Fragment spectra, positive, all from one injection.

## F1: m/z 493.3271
{"peak_list": [[55.055, 36, "C4H7+"], [57.071, 20, "C4H9+"], [59.061, 52, "C2H7N2+"], [60.082, 22, "C3H10N+"], [65.917, 20], [67.055, 92, "C5H7+"], [69.071, 26, "C5H9+"], [71.087, 26, "C5H11+"], [77.970, 22], [81.071, 88, "C6H9+"], [89.969, 29], [92.020, 41], [93.070, 81, "C7H9+"], [95.086, 161, "C7H11+"], [97.102, 27, "C7H13+"], [103.985, 98], [105.070, 25, "C8H9+"], [116.968, 35], [121.101, 32, "C9H13+"], [163.148, 31, "C12H19+"], [185.055, 26], [228.026, 30], [251.200, 54, "C16H27O2+"], [268.140, 49], [269.148, 131], [295.223, 45, "C13H31N2O5+"], [324.203, 31], [377.090, 46], [475.374, 40], [493.326, 999, "C27H45N2O6+ precursor"]]}
Result: Tentative composition C27H45N2O6+. tR 422 s.

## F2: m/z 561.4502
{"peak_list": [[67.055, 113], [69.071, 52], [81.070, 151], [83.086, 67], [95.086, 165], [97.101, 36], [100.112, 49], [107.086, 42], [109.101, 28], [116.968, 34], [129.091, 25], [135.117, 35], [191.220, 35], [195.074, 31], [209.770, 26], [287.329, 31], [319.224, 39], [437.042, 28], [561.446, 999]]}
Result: Low-mass fragments fit 135.117 C10H15+, 129.091 C7H13O2+, 109.101 C8H13+, 107.086 C8H11+, 100.112 C6H14N+, 97.101 C7H13+, 95.086 C7H11+, 83.086 C6H11+, 81.070 C6H9+, 69.071 C5H9+, 67.055 C5H7+. tR 536 s.

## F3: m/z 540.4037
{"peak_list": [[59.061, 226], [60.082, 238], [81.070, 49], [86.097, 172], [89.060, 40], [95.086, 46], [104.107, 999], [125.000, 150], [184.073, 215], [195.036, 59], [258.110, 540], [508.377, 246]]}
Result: Low-mass fragments fit 104.107 C5H14NO+, 86.097 C5H12N+. Possible markers: 104.107 (choline). tR 327 s.

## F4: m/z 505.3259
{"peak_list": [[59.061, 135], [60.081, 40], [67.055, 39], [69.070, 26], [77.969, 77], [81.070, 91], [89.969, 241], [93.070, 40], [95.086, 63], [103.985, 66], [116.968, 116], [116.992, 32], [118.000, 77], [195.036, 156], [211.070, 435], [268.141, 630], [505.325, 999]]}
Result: Low-mass fragments fit 95.086 C7H11+, 93.070 C7H9+, 81.070 C6H9+, 67.055 C5H7+, 60.081 C3H10N+, 59.061 C2H7N2+. tR 424 s.

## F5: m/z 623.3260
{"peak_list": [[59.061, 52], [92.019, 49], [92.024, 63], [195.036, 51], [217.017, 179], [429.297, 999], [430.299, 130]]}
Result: Low-mass fragments fit 92.024 C4H2N3+, 59.061 C2H7N2+. tR 353 s.

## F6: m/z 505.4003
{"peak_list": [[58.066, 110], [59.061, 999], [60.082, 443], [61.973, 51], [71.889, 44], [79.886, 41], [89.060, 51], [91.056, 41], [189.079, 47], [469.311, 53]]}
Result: Low-mass fragments fit 89.060 C4H9O2+, 60.082 C3H10N+, 58.066 C3H8N+. tR 1284 s.

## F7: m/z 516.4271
{"peak_list": [[57.071, 279, "C4H9+"], [60.082, 110], [62.983, 107], [67.055, 381, "C5H7+"], [69.071, 372, "C5H9+"], [71.086, 342, "C5H11+"], [81.071, 547, "C6H9+"], [83.086, 366, "C6H11+"], [85.065, 84, "C5H9O+"], [85.102, 114, "C6H13+"], [91.054, 74, "C7H7+"], [93.070, 87, "C7H9+"], [95.086, 591, "C7H11+"], [97.102, 233, "C7H13+"], [105.070, 143, "C8H9+"], [107.086, 273, "C8H11+"], [109.101, 611, "C8H13+"], [111.117, 209, "C8H15+"], [119.086, 101, "C9H11+"], [123.117, 300, "C9H15+"], [133.101, 284, "C10H13+"], [135.117, 77, "C10H15+"], [151.112, 345, "C10H15O+"], [165.127, 103], [169.122, 88], [175.148, 75, "C13H19+"], [183.138, 283, "C11H19O2+"], [189.165, 77, "C14H21+"], [245.227, 121, "C18H29+"], [263.237, 254, "C18H31O+"], [281.247, 476], [299.258, 999], [301.149, 77], [323.122, 248], [323.157, 126], [376.674, 76]]}
Result: Likely formula C29H54O6 ([M+NH4]+, ion C29H58NO6+). Likely class: Fatty Acyls. tR 316 s.

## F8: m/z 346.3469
{"peak_list": [[92.019, 44], [92.025, 52], [95.086, 15, "C7H11+"], [104.857, 13], [111.092, 24], [119.086, 30, "C9H11+"], [121.088, 34, "C8H11N+•"], [134.097, 196, "C9H12N+"], [202.922, 15], [305.888, 16], [316.297, 15], [346.347, 999, "C24H44N+ precursor"]]}
Result: Ion formula C24H44N+; adduct and structure open. This scan alone may not settle the call. tR 338 s.

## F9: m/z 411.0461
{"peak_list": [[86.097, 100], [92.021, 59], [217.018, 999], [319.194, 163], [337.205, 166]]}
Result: Low-mass fragments fit 86.097 C5H12N+. Ranked ion formulas (unconfirmed): C11H17N4O9P2+ (score 0.21, explains 55%). tR 738 s.

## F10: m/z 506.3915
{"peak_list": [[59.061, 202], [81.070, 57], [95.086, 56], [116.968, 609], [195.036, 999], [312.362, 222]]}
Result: Low-mass fragments fit 95.086 C7H11+, 81.070 C6H9+. tR 406 s.

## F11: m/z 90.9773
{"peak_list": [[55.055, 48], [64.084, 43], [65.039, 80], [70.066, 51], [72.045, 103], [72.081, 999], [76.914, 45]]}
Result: No confident match or formula. tR 1260 s.

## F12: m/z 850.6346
{"peak_list": [[86.097, 167, "C5H12N+"], [125.000, 84, "C2H6O4P+"], [184.073, 999, "C5H15NO4P+"], [544.340, 141, "C28H51NO7P+"]]}
Result: Tentative composition C49H89NO8P+. Likely class: Glycerophospholipids. This scan alone may not settle the call. tR 867 s.

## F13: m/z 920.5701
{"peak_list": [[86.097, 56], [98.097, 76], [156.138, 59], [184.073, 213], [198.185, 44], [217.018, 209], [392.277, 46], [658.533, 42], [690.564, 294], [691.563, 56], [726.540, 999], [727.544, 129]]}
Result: Low-mass fragments fit 98.097 C6H12N+, 86.097 C5H12N+. tR 968 s.

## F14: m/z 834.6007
{"peak_list": [[86.097, 226, "C5H12N+"], [90.977, 41], [92.021, 152], [125.000, 66], [146.981, 41, "C2H5NaO4P+"], [184.073, 999], [834.598, 139, "C46H86NNaO8P+ precursor"]]}
Result: Tentative composition C46H86NNaO8P+. Another ion of the same compound would help confirm this. tR 1284 s.

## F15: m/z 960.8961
{"peak_list": [[67.055, 233, "C5H7+"], [69.070, 263, "C5H9+"], [71.086, 338, "C5H11+"], [79.055, 71, "C6H7+"], [81.070, 418, "C6H9+"], [83.086, 408, "C6H11+"], [85.102, 83, "C6H13+"], [92.017, 94], [92.023, 357], [93.070, 98, "C7H9+"], [95.086, 485, "C7H11+"], [97.101, 229, "C7H13+"], [100.112, 208], [109.101, 337, "C8H13+"], [111.081, 218, "C7H11O+"], [111.117, 62, "C8H15+"], [116.969, 126], [121.101, 288, "C9H13+"], [123.117, 101, "C9H15+"], [130.900, 59], [135.117, 183, "C10H15+"], [137.132, 85, "C10H17+"], [170.891, 51], [195.036, 117], [219.211, 55, "C16H27+"], [265.006, 53], [358.984, 52], [453.429, 95], [547.471, 121], [575.500, 114], [624.542, 62], [661.609, 286], [663.627, 520], [675.625, 92], [689.644, 999], [690.644, 215]]}
Result: Ion formula C61H118NO6+; adduct and structure open. Likely class: Glycerolipids. tR 1193 s.

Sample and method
Species: Homo sapiens
Acquired on: Q-Exactive MS
Study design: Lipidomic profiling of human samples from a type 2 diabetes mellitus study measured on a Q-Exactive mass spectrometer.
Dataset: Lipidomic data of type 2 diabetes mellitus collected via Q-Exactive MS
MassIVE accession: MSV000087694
